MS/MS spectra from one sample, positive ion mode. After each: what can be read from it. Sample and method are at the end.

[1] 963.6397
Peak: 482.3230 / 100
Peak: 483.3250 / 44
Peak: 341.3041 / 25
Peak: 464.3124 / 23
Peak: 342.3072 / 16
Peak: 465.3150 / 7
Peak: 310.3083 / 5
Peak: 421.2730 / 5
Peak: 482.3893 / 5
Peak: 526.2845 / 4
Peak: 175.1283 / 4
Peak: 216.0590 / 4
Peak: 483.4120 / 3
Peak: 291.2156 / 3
Best ion formula, uncertain: C46H97N2O14P2+. Likely class: Glycerophospholipids. Elutes at 7.4 min.
Assigned peaks: 310.3083 C20H40NO+

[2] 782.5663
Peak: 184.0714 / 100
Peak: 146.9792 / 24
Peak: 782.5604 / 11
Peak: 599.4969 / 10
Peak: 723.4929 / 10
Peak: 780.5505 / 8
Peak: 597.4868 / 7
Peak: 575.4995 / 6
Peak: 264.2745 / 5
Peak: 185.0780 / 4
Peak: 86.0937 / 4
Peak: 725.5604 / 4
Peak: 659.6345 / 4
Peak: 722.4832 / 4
Ion C44H81NO8P+, likely [M+H]+ of C44H80NO8P; structure open. Likely class: Glycerophospholipids. Elutes at 8.4 min.
Assigned peaks: 782.5604 precursor | 723.4929 C41H72O8P+ (C3H9N lost) | 575.4995 C37H67O4+

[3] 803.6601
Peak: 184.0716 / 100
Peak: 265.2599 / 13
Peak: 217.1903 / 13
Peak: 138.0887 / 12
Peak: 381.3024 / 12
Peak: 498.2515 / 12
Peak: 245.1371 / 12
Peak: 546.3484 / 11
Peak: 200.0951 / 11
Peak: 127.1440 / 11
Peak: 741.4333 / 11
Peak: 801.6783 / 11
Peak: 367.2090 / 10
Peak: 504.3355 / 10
Best ion formula, uncertain: C45H92N2O7P+. Elutes at 7.3 min.
Assigned peaks: 217.1903 C11H25N2O2+

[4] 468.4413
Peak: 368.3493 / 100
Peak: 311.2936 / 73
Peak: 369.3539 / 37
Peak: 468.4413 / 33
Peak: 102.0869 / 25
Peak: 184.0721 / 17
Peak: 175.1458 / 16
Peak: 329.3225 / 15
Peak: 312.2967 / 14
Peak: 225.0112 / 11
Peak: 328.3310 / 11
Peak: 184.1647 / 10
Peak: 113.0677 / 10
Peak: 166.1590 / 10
Best ion formula, uncertain: C29H58NO3+. Elutes at 8.3 min.
Assigned peaks: 468.4413 precursor | 368.3493 C23H46NO2+ | 311.2936 C20H39O2+ | 166.1590 C11H20N+

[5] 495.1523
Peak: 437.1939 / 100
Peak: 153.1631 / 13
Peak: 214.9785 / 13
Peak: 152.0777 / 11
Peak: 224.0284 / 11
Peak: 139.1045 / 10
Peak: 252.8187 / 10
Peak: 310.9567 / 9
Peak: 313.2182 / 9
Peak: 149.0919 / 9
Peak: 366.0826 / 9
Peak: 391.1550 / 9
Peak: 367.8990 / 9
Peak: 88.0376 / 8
By mass alone: 153.1631 C11H21+, 88.0376 C3H6NO2+. Elutes at 6.2 min.

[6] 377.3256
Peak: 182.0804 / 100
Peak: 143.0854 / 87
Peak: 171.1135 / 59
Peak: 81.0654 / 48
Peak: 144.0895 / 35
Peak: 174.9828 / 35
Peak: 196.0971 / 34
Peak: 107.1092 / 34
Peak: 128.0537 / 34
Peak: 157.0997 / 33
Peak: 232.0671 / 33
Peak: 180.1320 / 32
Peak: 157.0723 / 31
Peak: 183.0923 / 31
By mass alone: 143.0854 C11H11+. Elutes at 8.0 min.

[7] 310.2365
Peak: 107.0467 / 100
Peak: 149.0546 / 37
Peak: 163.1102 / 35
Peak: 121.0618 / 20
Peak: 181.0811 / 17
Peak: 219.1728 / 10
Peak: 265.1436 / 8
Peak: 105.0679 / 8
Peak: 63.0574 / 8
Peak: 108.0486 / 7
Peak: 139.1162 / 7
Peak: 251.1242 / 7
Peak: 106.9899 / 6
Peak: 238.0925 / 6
Best ion formula, uncertain: C18H32NO3+. Much of the strong signal is not assigned to this ion. Elutes at 7.5 min.

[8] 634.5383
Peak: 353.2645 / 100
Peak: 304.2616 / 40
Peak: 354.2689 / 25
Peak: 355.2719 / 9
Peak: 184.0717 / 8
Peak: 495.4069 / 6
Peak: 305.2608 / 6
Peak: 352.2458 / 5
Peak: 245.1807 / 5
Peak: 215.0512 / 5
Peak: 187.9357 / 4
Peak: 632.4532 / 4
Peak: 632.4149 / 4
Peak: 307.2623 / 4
Best ion formula, uncertain: C39H72NO5+. Elutes at 8.4 min.
Assigned peaks: 495.4069 C30H55O5+ | 353.2645 C21H37O4+ | 352.2458 C20H34NO4+ | 307.2623 C20H35O2+ | 304.2616 C20H34NO+

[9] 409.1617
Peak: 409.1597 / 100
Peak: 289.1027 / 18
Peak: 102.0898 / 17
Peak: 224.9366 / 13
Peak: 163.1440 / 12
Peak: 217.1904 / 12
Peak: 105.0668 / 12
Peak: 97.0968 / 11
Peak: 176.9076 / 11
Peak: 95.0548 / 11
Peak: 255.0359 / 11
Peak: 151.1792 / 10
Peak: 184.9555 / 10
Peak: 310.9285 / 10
Best ion formula, uncertain: C22H26NaO6+. Elutes at 5.7 min.

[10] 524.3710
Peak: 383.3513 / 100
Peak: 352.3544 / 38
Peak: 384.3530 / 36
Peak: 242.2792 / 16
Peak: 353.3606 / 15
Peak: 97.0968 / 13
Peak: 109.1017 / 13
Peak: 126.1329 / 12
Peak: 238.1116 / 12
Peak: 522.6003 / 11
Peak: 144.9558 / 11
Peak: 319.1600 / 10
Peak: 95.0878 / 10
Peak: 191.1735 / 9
Best ion formula, uncertain: C26H55NO7P+. Likely class: Glycerophospholipids. Elutes at 8.5 min.
Assigned peaks: 383.3513 C24H47O3+ | 352.3544 C23H46NO+ | 109.1017 C8H13+

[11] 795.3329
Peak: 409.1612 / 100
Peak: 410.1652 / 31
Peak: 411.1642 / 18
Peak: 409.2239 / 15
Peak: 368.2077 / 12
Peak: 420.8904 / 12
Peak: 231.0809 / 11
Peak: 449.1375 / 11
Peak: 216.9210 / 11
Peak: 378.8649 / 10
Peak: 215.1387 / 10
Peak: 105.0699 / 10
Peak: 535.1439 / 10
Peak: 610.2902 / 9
Best ion formula, uncertain: C44H52NaO12+. This ion alone may not settle the call. Elutes at 5.7 min.
Assigned peaks: 409.2239 C22H33O7+ | 231.0809 C17H11O+ | 215.1387 C13H20NaO+ | 105.0699 C8H9+

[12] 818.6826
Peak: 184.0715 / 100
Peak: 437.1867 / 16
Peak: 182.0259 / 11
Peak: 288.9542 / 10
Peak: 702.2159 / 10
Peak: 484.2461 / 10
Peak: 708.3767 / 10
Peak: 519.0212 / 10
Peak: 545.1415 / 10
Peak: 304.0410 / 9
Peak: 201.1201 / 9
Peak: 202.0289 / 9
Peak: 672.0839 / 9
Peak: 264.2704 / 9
Tentatively the lipid PC O-38:2 (C46H90NO7P, [M+NH4]+). The selected precursor is its M+1 isotope peak. Elutes at 6.5 min.

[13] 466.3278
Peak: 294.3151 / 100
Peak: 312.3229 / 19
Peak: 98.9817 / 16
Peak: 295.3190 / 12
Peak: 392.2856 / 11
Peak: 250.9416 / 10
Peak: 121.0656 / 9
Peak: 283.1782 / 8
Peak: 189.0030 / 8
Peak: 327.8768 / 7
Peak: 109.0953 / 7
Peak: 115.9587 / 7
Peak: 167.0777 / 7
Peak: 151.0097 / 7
Tentatively the lipid LPE O-18:1 (C23H48NO6P, [M+H]+). Elutes at 7.6 min.
Assigned peaks: 312.3229 C20H42NO+ | 294.3151 C20H40N+ | 121.0656 C8H9O+

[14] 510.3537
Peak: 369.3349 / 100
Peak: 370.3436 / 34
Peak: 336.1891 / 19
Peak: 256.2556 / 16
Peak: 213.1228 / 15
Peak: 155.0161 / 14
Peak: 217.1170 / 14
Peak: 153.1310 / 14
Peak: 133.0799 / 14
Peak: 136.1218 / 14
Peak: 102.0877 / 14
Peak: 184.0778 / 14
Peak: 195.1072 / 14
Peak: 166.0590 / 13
Best ion formula, uncertain: C25H53NO7P+. This scan alone may not settle the call. Elutes at 7.9 min.

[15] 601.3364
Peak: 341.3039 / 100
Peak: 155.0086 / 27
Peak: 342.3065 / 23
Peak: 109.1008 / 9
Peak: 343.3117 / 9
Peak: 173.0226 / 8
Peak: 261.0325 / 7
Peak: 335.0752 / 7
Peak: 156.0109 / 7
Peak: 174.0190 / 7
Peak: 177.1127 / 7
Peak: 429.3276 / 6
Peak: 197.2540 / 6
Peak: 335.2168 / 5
Likely the lipid LPI 18:0 (C27H53O12P, [M+H]+). Elutes at 7.1 min.
Assigned peaks: 341.3039 C21H41O3+ | 335.0752 C9H20O11P+ | 177.1127 C8H17O4+ | 155.0086 C3H8O5P+ | 109.1008 C8H13+

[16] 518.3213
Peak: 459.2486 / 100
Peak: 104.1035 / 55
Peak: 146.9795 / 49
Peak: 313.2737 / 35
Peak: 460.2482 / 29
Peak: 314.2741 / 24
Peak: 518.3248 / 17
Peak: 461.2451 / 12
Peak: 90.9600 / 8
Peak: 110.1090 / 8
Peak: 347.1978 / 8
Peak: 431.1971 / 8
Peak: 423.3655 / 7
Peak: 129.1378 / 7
Likely the lipid LPC 16:0 (C24H50NO7P, [M+Na]+). This scan alone may not settle the call. Elutes at 6.7 min.
Assigned peaks: 518.3248 precursor | 459.2486 C21H41NaO7P+ (C3H9N lost) | 347.1978 C17H32O5P+ | 313.2737 C19H37O3+

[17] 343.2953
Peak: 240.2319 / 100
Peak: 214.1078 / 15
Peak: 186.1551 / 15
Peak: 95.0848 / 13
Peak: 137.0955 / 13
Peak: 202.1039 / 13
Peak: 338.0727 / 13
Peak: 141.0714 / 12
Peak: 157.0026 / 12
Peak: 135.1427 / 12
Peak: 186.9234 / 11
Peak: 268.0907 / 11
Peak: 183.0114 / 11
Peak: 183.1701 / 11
Composition C19H39N2O3+; not identified further. Much of the strong signal is not assigned to this ion. Elutes at 5.5 min.

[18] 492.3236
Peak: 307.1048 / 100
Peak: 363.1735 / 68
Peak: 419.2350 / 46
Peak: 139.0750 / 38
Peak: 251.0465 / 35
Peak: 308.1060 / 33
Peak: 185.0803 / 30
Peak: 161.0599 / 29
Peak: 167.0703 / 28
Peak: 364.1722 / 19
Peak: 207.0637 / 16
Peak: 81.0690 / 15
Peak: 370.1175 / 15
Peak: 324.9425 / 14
Composition C28H47NO4P+; not identified further. This scan alone may not settle the call. Elutes at 8.3 min.

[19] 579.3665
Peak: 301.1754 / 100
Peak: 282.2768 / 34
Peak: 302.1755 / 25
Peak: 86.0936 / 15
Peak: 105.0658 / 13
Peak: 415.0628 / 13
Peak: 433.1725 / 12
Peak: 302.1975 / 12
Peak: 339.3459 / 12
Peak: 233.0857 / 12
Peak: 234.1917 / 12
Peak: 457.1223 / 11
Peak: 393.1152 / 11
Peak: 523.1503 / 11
Composition C34H52NaO6+; not identified further. This scan alone may not settle the call. Elutes at 6.5 min.

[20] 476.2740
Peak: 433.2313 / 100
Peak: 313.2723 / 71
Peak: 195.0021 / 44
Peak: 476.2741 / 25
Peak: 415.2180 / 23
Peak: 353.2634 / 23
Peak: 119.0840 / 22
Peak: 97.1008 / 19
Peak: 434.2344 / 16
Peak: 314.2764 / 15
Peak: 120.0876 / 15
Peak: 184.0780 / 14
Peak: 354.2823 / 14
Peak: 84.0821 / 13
Likely the lipid LPE 16:0 (C21H44NO7P, [M+Na]+). Elutes at 6.7 min.

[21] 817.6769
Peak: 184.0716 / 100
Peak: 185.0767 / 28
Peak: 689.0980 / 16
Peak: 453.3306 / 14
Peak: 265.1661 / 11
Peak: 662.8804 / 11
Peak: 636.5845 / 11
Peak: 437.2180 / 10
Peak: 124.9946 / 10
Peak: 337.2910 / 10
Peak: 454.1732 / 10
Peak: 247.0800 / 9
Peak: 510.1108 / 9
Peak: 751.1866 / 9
Tentatively the lipid PC O-38:2 (C46H90NO7P, [M+NH4]+). Elutes at 6.3 min.
Assigned peaks: 453.3306 C23H50O6P+ | 265.1661 C11H26N2O3P+

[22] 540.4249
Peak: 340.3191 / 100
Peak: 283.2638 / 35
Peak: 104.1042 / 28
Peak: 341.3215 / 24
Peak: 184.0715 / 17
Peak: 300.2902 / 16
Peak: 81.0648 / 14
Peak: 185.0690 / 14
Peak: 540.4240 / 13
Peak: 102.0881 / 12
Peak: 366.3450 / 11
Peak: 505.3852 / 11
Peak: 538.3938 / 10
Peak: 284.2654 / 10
Best ion formula, uncertain: C31H58NO6+. Elutes at 7.8 min.
Assigned peaks: 540.4240 precursor | 505.3852 C31H53O5+ (H2O + NH3 lost) | 340.3191 C21H42NO2+ | 300.2902 C18H38NO2+ | 283.2638 C18H35O2+

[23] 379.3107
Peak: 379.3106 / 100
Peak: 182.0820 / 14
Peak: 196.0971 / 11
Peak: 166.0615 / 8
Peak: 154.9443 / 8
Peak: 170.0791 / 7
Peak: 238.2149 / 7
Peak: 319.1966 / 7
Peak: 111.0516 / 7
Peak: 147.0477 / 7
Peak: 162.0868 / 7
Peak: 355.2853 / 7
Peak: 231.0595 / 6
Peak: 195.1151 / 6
Best ion formula, uncertain: C24H40N2Na+. This scan alone may not settle the call. Elutes at 8.0 min.

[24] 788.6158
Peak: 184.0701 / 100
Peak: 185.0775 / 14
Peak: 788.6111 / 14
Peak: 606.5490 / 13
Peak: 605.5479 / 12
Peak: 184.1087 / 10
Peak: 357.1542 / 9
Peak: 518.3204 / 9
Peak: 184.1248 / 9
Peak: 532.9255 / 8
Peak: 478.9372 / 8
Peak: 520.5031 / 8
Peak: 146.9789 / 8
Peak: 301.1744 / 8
Best ion formula, uncertain: C44H87NO8P+. Elutes at 6.8 min.

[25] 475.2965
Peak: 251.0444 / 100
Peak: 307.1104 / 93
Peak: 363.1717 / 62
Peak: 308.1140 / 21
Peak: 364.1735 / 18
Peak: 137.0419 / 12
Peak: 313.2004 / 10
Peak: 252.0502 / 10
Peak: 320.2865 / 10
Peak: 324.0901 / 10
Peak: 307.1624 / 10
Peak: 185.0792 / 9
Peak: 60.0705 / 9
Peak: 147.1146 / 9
Best ion formula, uncertain: C28H44O4P+. Likely class: Organic phosphoric acids and derivatives. Elutes at 8.3 min.
Structure candidates for C28H43O4P [M+H]+, most likely first: CC(C)(C)CC(C)(C)c1ccc(OP(=O)(O)Oc2ccc(C(C)(C)CC(C)(C)C)cc2)cc1 (29%) | bis(4-tert-butylphenyl) 2-ethylhexyl phosphate, CCCCC(CC)COP(=O)(Oc1ccc(C(C)(C)C)cc1)Oc1ccc(C(C)(C)C)cc1 (16%) | bis(2,4-ditert-butylphenyl) hydrogen phosphate, CC(C)(C)c1ccc(OP(=O)(O)Oc2ccc(C(C)(C)C)cc2C(C)(C)C)c(C(C)(C)C)c1 (10%) | bis(4-octylphenyl) hydrogen phosphate, CCCCCCCCc1ccc(OP(=O)(O)Oc2ccc(CCCCCCCC)cc2)cc1 (4%) | other (41%)
Assigned peaks: 363.1717 C20H28O4P+ | 307.1104 C16H20O4P+ | 251.0444 C12H12O4P+

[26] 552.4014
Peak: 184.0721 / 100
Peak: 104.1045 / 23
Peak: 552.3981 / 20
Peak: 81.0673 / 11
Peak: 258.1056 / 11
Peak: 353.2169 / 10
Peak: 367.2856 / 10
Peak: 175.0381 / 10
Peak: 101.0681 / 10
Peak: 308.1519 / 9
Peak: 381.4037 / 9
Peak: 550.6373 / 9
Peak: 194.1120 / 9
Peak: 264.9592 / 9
Tentatively the lipid LPC 20:0 (C28H58NO7P, [M+H]+). Elutes at 8.2 min.
Assigned peaks: 552.3981 precursor | 175.0381 C10H7O3+

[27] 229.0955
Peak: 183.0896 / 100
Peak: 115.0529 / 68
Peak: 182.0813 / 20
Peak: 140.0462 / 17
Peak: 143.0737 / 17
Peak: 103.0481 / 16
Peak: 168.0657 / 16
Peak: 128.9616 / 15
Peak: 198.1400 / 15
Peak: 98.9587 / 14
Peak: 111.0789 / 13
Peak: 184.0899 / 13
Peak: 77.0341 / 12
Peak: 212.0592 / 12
Composition C13H13N2O2+; not identified further. This scan alone may not settle the call. Elutes at 3.2 min.
Assigned peaks: 183.0896 C12H11N2+ (CH2O2 lost) | 115.0529 C9H7+

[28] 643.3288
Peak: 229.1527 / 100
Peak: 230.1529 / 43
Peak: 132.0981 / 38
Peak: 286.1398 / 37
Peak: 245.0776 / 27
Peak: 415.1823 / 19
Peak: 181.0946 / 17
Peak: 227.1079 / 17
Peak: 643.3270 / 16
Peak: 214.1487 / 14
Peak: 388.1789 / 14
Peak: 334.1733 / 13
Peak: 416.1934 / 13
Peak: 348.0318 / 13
Ion C28H47N6O11+, likely [M+H]+ of C28H46N6O11; structure open. Likely class: Polypeptides. This scan alone may not settle the call. Elutes at 3.4 min.
Assigned peaks: 643.3270 precursor | 415.1823 C17H27N4O8+ | 286.1398 C12H20N3O5+ | 230.1529 C15H20NO+ | 229.1527 C11H21N2O3+

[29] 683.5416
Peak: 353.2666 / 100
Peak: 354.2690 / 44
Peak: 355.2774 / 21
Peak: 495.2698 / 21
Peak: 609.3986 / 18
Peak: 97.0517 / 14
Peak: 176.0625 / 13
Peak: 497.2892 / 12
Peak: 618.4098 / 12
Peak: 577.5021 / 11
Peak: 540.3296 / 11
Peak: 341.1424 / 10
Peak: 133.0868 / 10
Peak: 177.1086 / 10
Best ion formula, uncertain: C38H76NaO8+. This scan alone may not settle the call. Much of the strong signal is not assigned to this ion. Elutes at 8.3 min.

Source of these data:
Species named by the depositors: Homo sapiens
MS platform: maXis
Preparation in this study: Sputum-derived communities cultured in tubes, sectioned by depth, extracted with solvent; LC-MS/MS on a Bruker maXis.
Treatment: untreated
Material: sputum culture section
Project: 3D WinCF Tubes
Accession: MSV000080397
